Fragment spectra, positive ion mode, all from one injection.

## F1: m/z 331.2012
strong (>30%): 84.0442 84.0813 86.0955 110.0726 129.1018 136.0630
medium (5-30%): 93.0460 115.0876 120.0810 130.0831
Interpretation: By mass alone: 120.0810 C8H10N+, 84.0813 C5H10N+, 84.0442 C4H6NO+. Possible markers: 84.0813 (lysine or pipecolate immonium), 84.0442 (glutamate or glutamine fragment). It comes off at 2.3 min.

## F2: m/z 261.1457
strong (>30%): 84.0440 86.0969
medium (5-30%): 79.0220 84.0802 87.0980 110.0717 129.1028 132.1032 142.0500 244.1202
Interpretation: Ion C11H21N2O5+, likely [M+H]+ of C11H20N2O5; structure open. Class: Carboxylic acids and derivatives. Estimated probability 0.83. It comes off at 2.3 min.
Structure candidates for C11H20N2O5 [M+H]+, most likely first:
  0.21 gamma-Glutamylleucine, CC(C)CC(NC(=O)CCC(N)C(=O)O)C(=O)O
  0.17 gamma-Glu-Ile, CCC(C)C(NC(=O)CCC(N)C(=O)O)C(=O)O
  0.05 Glu-Leu, CC(C)CC(NC(=O)C(N)CCC(=O)O)C(=O)O
  0.57 other

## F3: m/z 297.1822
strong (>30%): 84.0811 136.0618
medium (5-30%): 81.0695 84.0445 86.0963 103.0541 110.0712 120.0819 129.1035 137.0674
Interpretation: Best ion formula, uncertain: C15H25N2O4+. This ion alone may not settle the call. It comes off at 2.3 min.

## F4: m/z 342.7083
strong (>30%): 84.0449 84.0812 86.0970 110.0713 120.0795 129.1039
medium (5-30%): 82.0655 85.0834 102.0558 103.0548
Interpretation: By mass alone: 110.0713 C5H8N3+, 103.0548 C8H7+, 86.0970 C5H12N+, 84.0812 C5H10N+, 84.0449 C4H6NO+. Possible markers: 110.0713 (histidine immonium), 86.0970 (leucine or isoleucine immonium), 84.0812 (lysine or pipecolate immonium). It comes off at 2.3 min.

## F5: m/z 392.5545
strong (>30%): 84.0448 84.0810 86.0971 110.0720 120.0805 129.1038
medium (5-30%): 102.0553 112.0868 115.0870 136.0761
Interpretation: By mass alone: 120.0805 C8H10N+, 112.0868 C5H10N3+, 102.0553 C4H8NO2+, 84.0810 C5H10N+, 84.0448 C4H6NO+. Possible markers: 120.0805 (phenylalanine immonium), 84.0810 (lysine or pipecolate immonium), 84.0448 (glutamate or glutamine fragment). It comes off at 2.3 min.

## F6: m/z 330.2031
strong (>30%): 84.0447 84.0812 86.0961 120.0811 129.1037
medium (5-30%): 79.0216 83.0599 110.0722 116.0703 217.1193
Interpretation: Best ion formula, uncertain: C15H28N3O5+. This spectrum alone may not be enough to confirm it. Estimated probability 0.60. It comes off at 2.3 min.
Structure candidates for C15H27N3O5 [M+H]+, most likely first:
  0.16 Thr-Pro-Ile, CCC(C)C(NC(=O)C1CCCN1C(=O)C(N)C(C)O)C(=O)O
  0.03 Thr-Pro-Leu, CC(C)CC(NC(=O)C1CCCN1C(=O)C(N)C(C)O)C(=O)O
  0.81 other

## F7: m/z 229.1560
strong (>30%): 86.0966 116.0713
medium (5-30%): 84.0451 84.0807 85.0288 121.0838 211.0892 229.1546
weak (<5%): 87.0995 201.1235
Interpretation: Ion C11H21N2O3+, likely [M+H]+ of C11H20N2O3; structure open. Class: Carboxylic acids and derivatives. Estimated probability 0.87. It comes off at 2.4 min.

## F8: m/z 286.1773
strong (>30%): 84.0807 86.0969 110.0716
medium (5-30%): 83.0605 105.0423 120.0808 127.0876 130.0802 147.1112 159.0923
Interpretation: Ranked ion formulas (unconfirmed): C13H24N3O4+ 0.30. By mass alone: 120.0808 C8H10N+, 110.0716 C5H8N3+, 86.0969 C5H12N+, 84.0807 C5H10N+, 83.0605 C4H7N2+. Possible markers: 120.0808 (phenylalanine immonium), 110.0716 (histidine immonium), 86.0969 (leucine or isoleucine immonium). It comes off at 2.4 min.

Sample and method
Acquired on: maXis
Preparation in this study: Tissue homogenized with a bead in 50% methanol (aqueous), then 3:1 dichloromethane:methanol (organic). Kinetex C8 column, water/acetonitrile with 0.1% formic acid, maXis Impact HD QTOF, positive mode, data-dependent MS/MS.
Method: aqueous extract
Run type: pooled QC
Title: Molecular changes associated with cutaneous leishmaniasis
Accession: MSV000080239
